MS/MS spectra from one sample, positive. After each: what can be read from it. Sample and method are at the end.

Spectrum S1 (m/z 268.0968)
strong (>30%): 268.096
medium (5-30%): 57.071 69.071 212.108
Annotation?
Ion formula C16H14NO3+; adduct and structure open. It comes off at 383 s.
Assigned peaks: 268.096 C16H14NO3+ (precursor); 212.108 C14H14NO+
Candidates, with the chance of each: Coumarin 343, O=C(O)c1cc2cc3c4c(c2oc1=O)CCCN4CCC3 as [M+H-H2O]+, p=30%; 1-(4-methoxyphenyl)-4-phenylazetidine-2,3-dione, COc1ccc(N2C(=O)C(=O)C2c2ccccc2)cc1 as [M+H]+, p=4%; not listed, p=66%

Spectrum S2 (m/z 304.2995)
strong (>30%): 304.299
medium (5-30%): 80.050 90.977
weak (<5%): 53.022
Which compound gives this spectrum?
Ion formula C21H38N+; adduct and structure open. It comes off at 460 s.

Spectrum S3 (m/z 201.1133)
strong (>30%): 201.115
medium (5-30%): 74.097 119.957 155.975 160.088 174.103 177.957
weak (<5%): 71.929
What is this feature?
Ion formula C11H13N4+; adduct and structure open. This scan alone may not settle the call. It comes off at 542 s.

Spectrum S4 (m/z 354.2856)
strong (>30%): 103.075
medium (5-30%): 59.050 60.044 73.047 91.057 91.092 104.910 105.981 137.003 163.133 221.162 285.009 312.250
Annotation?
Ion C17H40NO6+, likely [M+NH4]+ of C17H36O6; structure open. It comes off at 597 s.
Assigned peaks: 163.133 C8H19O3+; 103.075 C5H11O2+; 59.050 C3H7O+
Candidates for C17H36O6 [M+NH4]+, with the chance of each: CCCCOCCOCCOCOCCOCCOCCCC, p=21%; CCCCCCOCCOCCOCCOCCOCCOC, p=7%; not listed, p=72%

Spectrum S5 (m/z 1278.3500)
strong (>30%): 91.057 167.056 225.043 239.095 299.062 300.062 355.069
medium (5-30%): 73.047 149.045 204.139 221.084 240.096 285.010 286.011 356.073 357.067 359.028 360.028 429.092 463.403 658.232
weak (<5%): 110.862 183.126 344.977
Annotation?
Likely siloxane background ion. It comes off at 608 s.

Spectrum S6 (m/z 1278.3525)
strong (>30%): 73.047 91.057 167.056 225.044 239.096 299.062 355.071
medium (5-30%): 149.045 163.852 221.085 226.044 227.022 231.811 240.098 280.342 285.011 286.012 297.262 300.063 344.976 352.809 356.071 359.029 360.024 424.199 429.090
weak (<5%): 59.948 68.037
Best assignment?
Likely siloxane background ion. It comes off at 639 s.

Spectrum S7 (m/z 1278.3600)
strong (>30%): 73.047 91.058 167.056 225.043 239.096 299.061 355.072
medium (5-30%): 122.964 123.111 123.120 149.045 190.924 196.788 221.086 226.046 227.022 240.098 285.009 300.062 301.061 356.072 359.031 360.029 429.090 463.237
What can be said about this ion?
Likely siloxane background ion. It comes off at 669 s.

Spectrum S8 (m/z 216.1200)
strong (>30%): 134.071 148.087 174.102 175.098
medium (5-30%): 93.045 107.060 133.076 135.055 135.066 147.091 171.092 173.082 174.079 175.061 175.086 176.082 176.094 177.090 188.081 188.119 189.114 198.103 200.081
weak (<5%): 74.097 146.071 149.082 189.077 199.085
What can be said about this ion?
No annotation. It comes off at 704 s.

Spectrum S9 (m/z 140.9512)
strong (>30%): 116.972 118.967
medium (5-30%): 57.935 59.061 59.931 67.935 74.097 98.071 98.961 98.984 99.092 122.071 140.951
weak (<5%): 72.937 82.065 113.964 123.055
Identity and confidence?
Likely inorganic or metal-containing ion. This scan alone may not settle the call. It comes off at 711 s.

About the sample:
Mass spectrometer: Q Exactive
Preparation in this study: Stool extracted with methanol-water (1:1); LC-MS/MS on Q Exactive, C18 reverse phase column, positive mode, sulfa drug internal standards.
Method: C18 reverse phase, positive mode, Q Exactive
Material: six sulfonamide standard mix
Run type: standard
Study: ONR Primary - Stool
